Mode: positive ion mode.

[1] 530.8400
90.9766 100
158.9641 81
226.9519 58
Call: Likely salt cluster ion: C5H9O12Cl2Na7K+. RT 430 s.

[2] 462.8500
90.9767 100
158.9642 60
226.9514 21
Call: Likely salt cluster ion: C4H8O10Cl2Na6K+. RT 430 s.

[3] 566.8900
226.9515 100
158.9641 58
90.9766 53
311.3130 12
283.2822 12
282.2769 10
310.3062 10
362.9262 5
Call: Likely salt cluster ion: C8O8F12Na5+. RT 431 s.

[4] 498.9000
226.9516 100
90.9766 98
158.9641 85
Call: Likely salt cluster ion: C7H3O10F6Na6+. RT 433 s.

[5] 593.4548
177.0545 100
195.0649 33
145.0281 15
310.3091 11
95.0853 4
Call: Best ion formula, uncertain: C39H61O4+. RT 436 s.
Annotated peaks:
- 195.0649: C10H11O4+
- 177.0545: C10H9O3+
- 145.0281: C9H5O2+
- 95.0853: C7H11+

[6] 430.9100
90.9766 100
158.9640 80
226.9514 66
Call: Reads as inorganic or metal-containing ion. RT 436 s.

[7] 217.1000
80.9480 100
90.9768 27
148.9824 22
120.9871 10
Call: Reads as inorganic or metal-containing ion. RT 437 s.

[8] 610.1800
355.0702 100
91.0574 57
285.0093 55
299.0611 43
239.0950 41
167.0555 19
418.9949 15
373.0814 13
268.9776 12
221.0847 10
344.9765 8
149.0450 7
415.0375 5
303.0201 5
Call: Reads as siloxane background ion. RT 441 s.

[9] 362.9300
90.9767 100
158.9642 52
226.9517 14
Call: Likely salt cluster ion: C2H9O10SNa6+. RT 441 s.

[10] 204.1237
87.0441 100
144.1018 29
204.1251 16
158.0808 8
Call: Best ion formula, uncertain: C9H18NO4+. RT 450 s.
Annotated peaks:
- 204.1251: precursor
- 158.0808: C7H12NO3+ (loss of C2H6O)
- 144.1018: C7H14NO2+ (loss of C2H4O2)
- 87.0441: C4H7O2+

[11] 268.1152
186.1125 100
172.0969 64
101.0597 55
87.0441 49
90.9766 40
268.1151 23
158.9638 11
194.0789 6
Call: Likely formula C11H19NO5 ([M+Na]+, ion C11H19NNaO5+). Class: Carboxylic acids and derivatives. This ion alone may not settle the call. RT 452 s.
Annotated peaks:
- 268.1151: precursor
- 194.0789: C8H13NNaO3+ (loss of C3H6O2)
- 186.1125: C9H16NO3+ (loss of C2H3NaO2)
- 172.0969: C8H14NO3+ (loss of C3H5NaO2)
- 101.0597: C5H9O2+
- 87.0441: C4H7O2+

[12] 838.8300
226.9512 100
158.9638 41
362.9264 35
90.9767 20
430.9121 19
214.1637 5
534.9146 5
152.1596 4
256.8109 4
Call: Likely salt cluster ion: C9H8O17F12P2Na7+. RT 452 s.

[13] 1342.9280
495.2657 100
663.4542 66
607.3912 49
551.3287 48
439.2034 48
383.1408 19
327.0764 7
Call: Tentatively Tris(2,4-di-tert-butylphenyl)phosphate, CC(C)(C)c1ccc(OP(=O)(Oc2ccc(C(C)(C)C)cc2C(C)(C)C)Oc2ccc(C(C)(C)C)cc2C(C)(C)C)c(C(C)(C)C)c1 (C42H63O4P, [2M+NH4]+). This ion alone may not settle the call. RT 458 s.

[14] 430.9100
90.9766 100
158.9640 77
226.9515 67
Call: Reads as inorganic or metal-containing ion. RT 459 s.

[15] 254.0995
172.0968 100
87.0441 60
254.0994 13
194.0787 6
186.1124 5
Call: Tentatively 2-[acetyl(2-acetyloxyethyl)amino]ethyl acetate, CC(=O)OCCN(CCOC(C)=O)C(C)=O (C10H17NO5, [M+Na]+). Class: Carboxylic acids and derivatives. RT 461 s.
Structure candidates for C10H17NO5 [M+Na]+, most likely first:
- 2-[acetyl(2-acetyloxyethyl)amino]ethyl acetate, CC(=O)OCCN(CCOC(C)=O)C(C)=O: 65%
- none of these: 35%
Annotated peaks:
- 254.0994: precursor
- 194.0787: C8H13NNaO3+ (loss of C2H4O2)
- 186.1124: C9H16NO3+ (loss of CHNaO2)
- 172.0968: C8H14NO3+ (loss of C2H3NaO2)
- 87.0441: C4H7O2+

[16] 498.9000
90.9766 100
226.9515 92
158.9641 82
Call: Likely salt cluster ion: C7H3O10F6Na6+. RT 462 s.

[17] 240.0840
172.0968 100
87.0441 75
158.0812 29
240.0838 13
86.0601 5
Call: Best ion formula, uncertain: C9H15NNaO5+. This ion alone may not settle the call. RT 462 s.
Annotated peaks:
- 240.0838: precursor
- 172.0968: C8H14NO3+ (loss of CHNaO2)
- 158.0812: C7H12NO3+ (loss of C2H3NaO2)
- 87.0441: C4H7O2+
- 86.0601: C4H8NO+

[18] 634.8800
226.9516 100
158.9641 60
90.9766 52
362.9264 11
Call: Reads as inorganic or metal-containing ion. RT 462 s.

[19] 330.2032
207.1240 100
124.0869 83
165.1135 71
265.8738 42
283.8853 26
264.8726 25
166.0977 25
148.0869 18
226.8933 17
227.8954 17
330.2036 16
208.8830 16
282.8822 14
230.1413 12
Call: Best ion formula, uncertain: C16H24N7O+. RT 464 s.
Annotated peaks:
- 330.2036: precursor
- 207.1240: C10H15N4O+
- 166.0977: C8H12N3O+
- 165.1135: C8H13N4+
- 148.0869: C8H10N3+
- 124.0869: C6H10N3+

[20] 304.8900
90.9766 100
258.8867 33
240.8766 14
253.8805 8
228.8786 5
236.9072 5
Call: Reads as inorganic or metal-containing ion. RT 465 s.

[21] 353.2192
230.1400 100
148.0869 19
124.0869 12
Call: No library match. Candidate ion formulas, none certain: C17H29N4O4+ (score 0.43, explains 94%). RT 465 s.

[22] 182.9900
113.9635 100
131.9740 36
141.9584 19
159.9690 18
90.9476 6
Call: Reads as inorganic or metal-containing ion. RT 465 s.

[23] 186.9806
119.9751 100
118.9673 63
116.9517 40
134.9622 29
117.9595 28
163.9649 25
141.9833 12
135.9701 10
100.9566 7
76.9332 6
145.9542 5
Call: Reads as inorganic or metal-containing ion. RT 465 s.

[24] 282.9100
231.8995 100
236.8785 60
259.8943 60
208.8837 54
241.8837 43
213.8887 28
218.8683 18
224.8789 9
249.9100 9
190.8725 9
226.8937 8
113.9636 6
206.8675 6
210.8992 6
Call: Reads as inorganic or metal-containing ion. RT 466 s.

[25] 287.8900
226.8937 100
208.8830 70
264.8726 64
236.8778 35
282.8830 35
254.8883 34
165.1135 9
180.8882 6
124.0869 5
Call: Reads as inorganic or metal-containing ion. RT 466 s.

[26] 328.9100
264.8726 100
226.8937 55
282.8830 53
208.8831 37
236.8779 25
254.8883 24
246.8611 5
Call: Reads as inorganic or metal-containing ion. RT 466 s.

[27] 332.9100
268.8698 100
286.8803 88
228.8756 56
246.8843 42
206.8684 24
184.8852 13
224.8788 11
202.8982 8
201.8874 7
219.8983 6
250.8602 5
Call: Reads as inorganic or metal-containing ion. RT 466 s.

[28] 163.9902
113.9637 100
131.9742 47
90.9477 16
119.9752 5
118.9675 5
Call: Reads as inorganic or metal-containing ion. RT 467 s.

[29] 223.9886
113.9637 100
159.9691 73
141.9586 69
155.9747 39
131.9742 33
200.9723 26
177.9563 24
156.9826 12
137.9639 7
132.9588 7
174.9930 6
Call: Reads as inorganic or metal-containing ion. RT 467 s.

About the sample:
MS platform: Q-Exactive
Study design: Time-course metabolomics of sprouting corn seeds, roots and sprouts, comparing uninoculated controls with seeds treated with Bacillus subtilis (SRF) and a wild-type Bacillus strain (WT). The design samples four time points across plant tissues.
Run type: blank
Data set: Corn Time Laps II
MassIVE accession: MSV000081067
